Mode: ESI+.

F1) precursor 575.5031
79.054	16	C6H7+
81.070	90	C6H9+
82.074	7
83.086	30	C6H11+
85.101	25	C6H13+
91.055	7	C7H7+
93.070	22	C7H9+
95.086	93	C7H11+
96.090	9
97.101	18	C7H13+
105.071	7
107.086	12	C8H11+
109.101	44	C8H13+
119.086	10	C9H11+
121.101	11	C9H13+
123.117	23	C9H15+
133.101	11	C10H13+
135.117	12	C10H15+
137.133	12	C10H17+
147.118	8
149.134	6
161.134	4
239.240	9
263.240	7
447.347	11	C28H47O4+ (C9H20 lost)
575.503	100	C37H67O4+ precursor
ID: Ion formula probably C37H67O4+. Retention 370 s.

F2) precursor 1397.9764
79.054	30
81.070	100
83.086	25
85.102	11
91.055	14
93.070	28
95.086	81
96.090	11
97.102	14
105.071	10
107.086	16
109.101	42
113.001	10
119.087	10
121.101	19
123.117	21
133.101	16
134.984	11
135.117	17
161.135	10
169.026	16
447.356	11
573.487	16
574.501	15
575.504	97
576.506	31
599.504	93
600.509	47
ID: Low-mass fragments fit 135.117 C10H15+, 133.101 C10H13+, 123.117 C9H15+, 121.101 C9H13+, 109.101 C8H13+, 107.086 C8H11+, 95.086 C7H11+, 93.070 C7H9+, 85.102 C6H13+, 83.086 C6H11+, 81.070 C6H9+, 79.054 C6H7+. No formula scored well. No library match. Retention 370 s.

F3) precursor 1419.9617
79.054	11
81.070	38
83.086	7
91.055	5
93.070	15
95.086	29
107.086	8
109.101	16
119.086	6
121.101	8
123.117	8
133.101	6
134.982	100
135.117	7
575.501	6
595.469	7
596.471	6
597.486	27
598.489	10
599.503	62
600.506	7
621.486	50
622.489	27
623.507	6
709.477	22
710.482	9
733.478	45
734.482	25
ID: Low-mass fragments fit 135.117 C10H15+, 133.101 C10H13+, 123.117 C9H15+, 121.101 C9H13+, 119.086 C9H11+, 109.101 C8H13+, 107.086 C8H11+, 95.086 C7H11+, 93.070 C7H9+, 91.055 C7H7+, 83.086 C6H11+, 81.070 C6H9+, 79.054 C6H7+. No formula scored well. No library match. Retention 371 s.

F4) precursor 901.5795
475.207	5	C36H27O+
485.234	12
486.232	4
503.244	11
504.249	4
515.244	16
516.249	6
531.239	50	C33H31N4O3+
532.242	20
545.216	9
549.250	5	C33H33N4O4+
559.234	21	C34H31N4O4+
560.237	9
563.266	43	C34H35N4O4+
564.269	17
591.260	100	C35H35N4O5+
592.264	44
593.266	6
605.239	15	C35H33N4O6+
606.242	6
622.282	6
623.287	31	C36H39N4O6+
624.290	14
869.557	5	C55H73N4O5+ (CH4O lost)
901.583	8	C56H77N4O6+ precursor
ID: Ion formula probably C56H77N4O6+. A better scan would help confirm this. Retention 371 s.
Possible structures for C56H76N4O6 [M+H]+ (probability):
  C=CC1=C(C)C2=NC1=CC1=NC(=CC3=C(C)C4=C(O)C(OC)(C(=O)OC)C(=C5NC(=C2)C(C)C5CCC(=O)OCC=C(C)CCCC(C)CCCC(C)CCCC(C)C)C4=N3)C(CC)=C1C (0.12)
  not listed (0.88)

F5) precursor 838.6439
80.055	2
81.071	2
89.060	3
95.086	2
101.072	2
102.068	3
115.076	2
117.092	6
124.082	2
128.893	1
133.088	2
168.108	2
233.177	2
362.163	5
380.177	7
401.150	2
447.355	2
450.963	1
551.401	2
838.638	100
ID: Ion formula probably C46H89NNaO10+. Another ion of the same compound would help confirm this. Retention 373 s.

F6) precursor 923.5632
537.226	100
538.229	39
539.234	5
613.242	9	C35H34N4NaO5+
614.243	5
645.269	22
646.273	10
923.566	14	C56H76N4NaO6+ precursor
ID: Ion formula probably C56H76N4NaO6+. Another ion of the same compound would help confirm this. Retention 373 s.

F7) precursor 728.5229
79.054	13	C6H7+
81.070	52	C6H9+
83.086	9	C6H11+
91.054	7	C7H7+
93.070	17	C7H9+
95.086	45	C7H11+
97.101	6	C7H13+
105.070	6	C8H9+
107.086	10	C8H11+
109.101	22	C8H13+
113.000	6	CH6O4P+
119.086	6	C9H11+
121.101	11	C9H13+
123.117	12	C9H15+
133.101	8	C10H13+
135.117	7	C10H15+
137.133	5	C10H17+
147.117	5	C11H15+
149.133	5	C11H17+
161.132	6	C12H17+
169.026	14	C4H10O5P+
175.148	5	C13H19+
263.237	9	C18H31O+
337.273	5	C21H37O3+
599.503	100	C39H67O4+ (CH8NO4P lost)
600.507	52
601.511	10
ID: [M+NH4]+ of C40H71O8P; probably CCCCCC=CCC=CCCCCCCCC(=O)OCC(COP(=O)(O)OC)OC(=O)CCCCCCCC=CCC=CCCCCC or a near isomer. Retention 374 s.
Possible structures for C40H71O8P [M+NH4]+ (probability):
  CCCCCC=CCC=CCCCCCCCC(=O)OCC(COP(=O)(O)OC)OC(=O)CCCCCCCC=CCC=CCCCCC (0.72)
  CCC=CCC=CCC=CCCCCCCCCCC(=O)OC(COC(=O)CCCCCCCC=CCCCCCC)COP(=O)(O)OC (0.03)
  not listed (0.25)

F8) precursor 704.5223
81.070	24	C6H9+
83.086	10	C6H11+
85.101	9	C6H13+
93.070	7	C7H9+
95.086	25	C7H11+
97.101	6	C7H13+
107.086	5	C8H11+
109.101	15	C8H13+
113.000	4	CH6O4P+
121.101	5	C9H13+
123.117	8	C9H15+
169.026	10	C4H10O5P+
239.237	4	C16H31O+
263.237	4	C18H31O+
574.491	12
575.503	100	C37H67O4+ (CH8NO4P lost)
576.507	50
577.510	7
ID: [M+NH4]+ of C38H71O8P; a weak lead is CCCCC=CCC=CCCCCCCCC(=O)OC(COC(=O)CCCCCCCCCCCCCCCC)COP(=O)(O)OC or something close to it. Likely class: Glycerophospholipids. Retention 374 s.
Possible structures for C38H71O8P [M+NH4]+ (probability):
  CCCCCC=CCC=CCCCCCCCC(=O)OC(COC(=O)CCCCCCCCCCCCCCC)COP(=O)(O)OC (0.30)
  CCCCC=CCC=CCCCCCCCC(=O)OC(COC(=O)CCCCCCCCCCCCCCCC)COP(=O)(O)OC (0.04)
  not listed (0.66)

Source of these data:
Sample origin: Zea mays with Bacillus subtilis
Instrument: Q-Exactive
Preparation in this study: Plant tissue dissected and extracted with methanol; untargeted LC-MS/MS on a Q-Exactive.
Treatment: Bacillus subtilis inoculation
Extract: methanol
Material: corn plant tissue
Study: Corn-Bacillus Interaction V
